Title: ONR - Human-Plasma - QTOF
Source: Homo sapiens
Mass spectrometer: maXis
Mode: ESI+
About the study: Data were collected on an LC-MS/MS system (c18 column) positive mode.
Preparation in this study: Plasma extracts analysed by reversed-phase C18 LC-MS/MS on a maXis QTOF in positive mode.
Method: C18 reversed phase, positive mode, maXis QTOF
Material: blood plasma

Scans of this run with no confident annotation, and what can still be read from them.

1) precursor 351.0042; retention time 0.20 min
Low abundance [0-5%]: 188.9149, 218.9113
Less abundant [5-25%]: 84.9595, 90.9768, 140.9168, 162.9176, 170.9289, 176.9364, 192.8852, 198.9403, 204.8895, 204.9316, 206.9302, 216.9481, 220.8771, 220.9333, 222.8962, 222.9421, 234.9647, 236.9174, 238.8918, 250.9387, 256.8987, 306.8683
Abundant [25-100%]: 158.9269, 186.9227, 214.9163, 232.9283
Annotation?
Reads as inorganic or metal-containing ion.

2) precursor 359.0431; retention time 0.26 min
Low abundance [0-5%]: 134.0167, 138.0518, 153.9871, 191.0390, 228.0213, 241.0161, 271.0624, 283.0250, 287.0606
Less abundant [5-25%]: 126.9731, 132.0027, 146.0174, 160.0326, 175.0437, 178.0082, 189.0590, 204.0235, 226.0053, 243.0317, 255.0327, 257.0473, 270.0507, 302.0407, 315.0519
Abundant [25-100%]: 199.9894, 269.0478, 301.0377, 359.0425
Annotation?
Tentatively Uric acid, O=c1[nH]c(=O)c2[nH]c(O)nc2[nH]1 (C5H4N4O3, [2M+Na]+). Another ion of the same compound would help confirm this.

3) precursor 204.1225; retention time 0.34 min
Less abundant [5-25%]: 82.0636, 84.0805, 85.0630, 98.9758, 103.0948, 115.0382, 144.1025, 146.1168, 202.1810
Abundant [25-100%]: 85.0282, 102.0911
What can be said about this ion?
Tentatively Acetylcarnitine, CC(=O)OC(CC(=O)O)C[N+](C)(C)C or a related isomer (C9H18NO4, [M]+).
Possible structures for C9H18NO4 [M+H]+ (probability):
  30% Acetylcarnitine, CC(=O)OC(CC(=O)O)C[N+](C)(C)C
  70% other

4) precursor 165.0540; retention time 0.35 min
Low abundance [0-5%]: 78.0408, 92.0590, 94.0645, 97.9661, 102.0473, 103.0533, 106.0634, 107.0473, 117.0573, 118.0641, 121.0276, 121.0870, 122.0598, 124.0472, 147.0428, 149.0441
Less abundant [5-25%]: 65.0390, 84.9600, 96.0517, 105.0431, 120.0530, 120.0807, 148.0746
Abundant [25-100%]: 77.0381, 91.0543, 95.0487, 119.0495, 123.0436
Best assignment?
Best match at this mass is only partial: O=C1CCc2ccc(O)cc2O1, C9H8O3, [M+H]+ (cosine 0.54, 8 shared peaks). Candidate ion formulas, none certain: C9H9O3+, score 0.96. Precursor loses C2H2O to 123.0436, CH2O2 to 119.0495, C2H2O3 to 91.0543. Small ions: 91.0543 C7H7+, 77.0381 C6H5+, 65.0390 C5H5+.

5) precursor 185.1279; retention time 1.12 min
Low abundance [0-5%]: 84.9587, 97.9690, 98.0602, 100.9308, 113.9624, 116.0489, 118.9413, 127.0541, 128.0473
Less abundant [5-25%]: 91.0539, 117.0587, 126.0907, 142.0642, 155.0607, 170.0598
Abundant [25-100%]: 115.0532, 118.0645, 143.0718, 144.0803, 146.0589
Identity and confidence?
Best ion formula, uncertain: C9H17N2O2+. Some main peaks are unassigned, so the spectrum may be mixed.

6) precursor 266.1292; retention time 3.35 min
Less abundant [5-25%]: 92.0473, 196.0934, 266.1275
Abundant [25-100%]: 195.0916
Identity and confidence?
C16H16N3O+; most likely C16H15N3O as [M+H]+. No structure assigned.

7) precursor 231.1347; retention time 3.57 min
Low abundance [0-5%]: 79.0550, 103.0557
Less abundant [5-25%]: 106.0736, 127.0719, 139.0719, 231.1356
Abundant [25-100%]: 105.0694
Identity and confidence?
Tentatively 2-N-[(2-methylphenyl)methyl]-1,3,5-triazine-2,4,6-triamine, Cc1ccccc1CNc1nc(N)nc(N)n1 (C11H14N6, [M+H]+). Class: Benzene and substituted derivatives.
Possible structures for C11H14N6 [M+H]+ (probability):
  51% 2-N-[(2-methylphenyl)methyl]-1,3,5-triazine-2,4,6-triamine, Cc1ccccc1CNc1nc(N)nc(N)n1
  4% 2-N-[(4-methylphenyl)methyl]-1,3,5-triazine-2,4,6-triamine, Cc1ccc(CNc2nc(N)nc(N)n2)cc1
  45% other

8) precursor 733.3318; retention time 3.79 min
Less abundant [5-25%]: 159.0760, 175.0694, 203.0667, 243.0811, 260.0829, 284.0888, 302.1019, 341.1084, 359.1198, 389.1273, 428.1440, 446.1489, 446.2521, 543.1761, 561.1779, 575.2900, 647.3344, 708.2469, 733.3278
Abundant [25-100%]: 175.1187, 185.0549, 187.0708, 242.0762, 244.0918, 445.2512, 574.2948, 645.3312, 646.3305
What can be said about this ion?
No confident match or formula.

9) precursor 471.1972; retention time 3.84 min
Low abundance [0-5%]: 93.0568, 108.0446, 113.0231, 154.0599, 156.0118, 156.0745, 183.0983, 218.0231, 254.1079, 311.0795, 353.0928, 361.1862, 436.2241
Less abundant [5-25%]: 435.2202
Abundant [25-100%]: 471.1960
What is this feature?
Precursor loses HCl to 435.2202. Small ions: 154.0599 C6H8N3O2+, 113.0231 C5H5O3+, 108.0446 C6H6NO+.

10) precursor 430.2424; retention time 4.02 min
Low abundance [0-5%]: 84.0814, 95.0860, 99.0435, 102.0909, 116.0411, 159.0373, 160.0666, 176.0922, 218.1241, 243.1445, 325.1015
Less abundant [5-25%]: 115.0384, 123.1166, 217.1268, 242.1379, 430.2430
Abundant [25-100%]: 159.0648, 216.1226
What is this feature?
Likely COC(=O)CCC(=O)OCCN1C(C)(C)CC(OC(=O)CCC(=O)OC)CC1(C)C (C21H35NO8, [M+H]+). Class: Carboxylic acids and derivatives.
Possible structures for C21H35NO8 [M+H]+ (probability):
  78% COC(=O)CCC(=O)OCCN1C(C)(C)CC(OC(=O)CCC(=O)OC)CC1(C)C
  22% other

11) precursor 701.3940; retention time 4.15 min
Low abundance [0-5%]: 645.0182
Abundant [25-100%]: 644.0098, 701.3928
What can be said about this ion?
Best ion formula, uncertain: C30H62NaO16+. Another ion of the same compound would help confirm this.

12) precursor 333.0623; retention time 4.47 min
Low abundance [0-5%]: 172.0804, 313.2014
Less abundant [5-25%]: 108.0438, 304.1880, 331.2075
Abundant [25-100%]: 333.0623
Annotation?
The ion is C12H14N4NaO4S+. Another ion of the same compound would help confirm this.

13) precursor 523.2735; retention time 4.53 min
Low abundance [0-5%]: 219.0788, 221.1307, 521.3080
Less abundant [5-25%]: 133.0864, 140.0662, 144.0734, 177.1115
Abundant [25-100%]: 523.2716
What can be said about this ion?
Main product ions: 177.1115 C8H17O4+, 133.0864 C6H13O3+. Tentatively C=CC(=O)OCCOCCOCCOCCOCCOCCOCCOCCOCCOC(=O)C=C (C24H42O12, [M+H]+).
Possible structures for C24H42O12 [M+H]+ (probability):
  68% C=CC(=O)OCCOCCOCCOCCOCCOCCOCCOCCOCCOC(=O)C=C
  32% other

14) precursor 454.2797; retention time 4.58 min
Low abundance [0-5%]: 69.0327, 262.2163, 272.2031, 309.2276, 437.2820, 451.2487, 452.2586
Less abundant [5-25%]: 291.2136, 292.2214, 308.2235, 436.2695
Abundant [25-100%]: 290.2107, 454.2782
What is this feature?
C24H40NO7+; most likely C24H39NO7 as [M+H]+. No structure assigned.

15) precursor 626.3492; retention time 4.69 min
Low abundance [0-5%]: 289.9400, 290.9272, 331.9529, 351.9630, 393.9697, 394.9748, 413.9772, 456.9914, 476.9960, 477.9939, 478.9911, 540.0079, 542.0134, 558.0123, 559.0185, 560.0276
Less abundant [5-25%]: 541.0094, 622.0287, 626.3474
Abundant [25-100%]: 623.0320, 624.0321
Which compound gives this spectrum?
Best ion formula, uncertain: C32H52NO11+. This scan alone may not settle the call. Some main peaks are unassigned, so the spectrum may be mixed.

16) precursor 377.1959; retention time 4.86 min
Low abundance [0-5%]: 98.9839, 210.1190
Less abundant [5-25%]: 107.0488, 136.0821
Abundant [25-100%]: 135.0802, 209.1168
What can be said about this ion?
Likely Bisphenol A bis(2,3-dihydroxypropyl) ether, CC(C)(c1ccc(OCC(O)CO)cc1)c1ccc(OCC(O)CO)cc1 (C21H28O6, [M+H]+). Class: Benzene and substituted derivatives.
Possible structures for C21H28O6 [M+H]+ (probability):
  85% Bisphenol A bis(2,3-dihydroxypropyl) ether, CC(C)(c1ccc(OCC(O)CO)cc1)c1ccc(OCC(O)CO)cc1
  15% other

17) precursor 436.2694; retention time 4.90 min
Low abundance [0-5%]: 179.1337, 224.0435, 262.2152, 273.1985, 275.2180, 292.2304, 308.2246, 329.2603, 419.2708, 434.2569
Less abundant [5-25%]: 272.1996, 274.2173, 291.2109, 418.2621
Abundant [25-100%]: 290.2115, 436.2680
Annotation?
C24H38NO6+; most likely C24H37NO6 as [M+H]+. No structure assigned. This scan alone may not settle the call.

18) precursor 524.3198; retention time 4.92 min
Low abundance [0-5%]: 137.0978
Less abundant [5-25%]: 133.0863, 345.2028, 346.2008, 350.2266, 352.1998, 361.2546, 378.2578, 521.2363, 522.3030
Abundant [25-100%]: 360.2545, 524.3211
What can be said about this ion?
C28H46NO8+; most likely C28H45NO8 as [M+H]+. No structure assigned. This scan alone may not settle the call.

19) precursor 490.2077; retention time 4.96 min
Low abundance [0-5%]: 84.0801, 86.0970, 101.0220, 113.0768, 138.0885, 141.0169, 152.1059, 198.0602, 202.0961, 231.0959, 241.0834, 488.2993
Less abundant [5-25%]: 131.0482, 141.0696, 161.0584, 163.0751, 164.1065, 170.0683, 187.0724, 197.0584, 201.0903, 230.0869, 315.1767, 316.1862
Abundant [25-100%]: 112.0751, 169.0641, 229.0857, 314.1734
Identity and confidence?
Main product ions: 314.1734 C19H24NO3+, 229.0857 C14H13O3+, 169.0641 C12H9O+, 112.0751 C6H10NO+. C25H32NO9+; most likely C25H31NO9 as [M+H]+. No structure assigned. Class: Organooxygen compounds.
Possible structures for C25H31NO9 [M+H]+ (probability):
  15% COc1cc(C=CC=CC=CC(=O)N2CCCCC2)ccc1OC1OC(C(=O)O)C(O)C(O)C1O (in silico)
  85% other
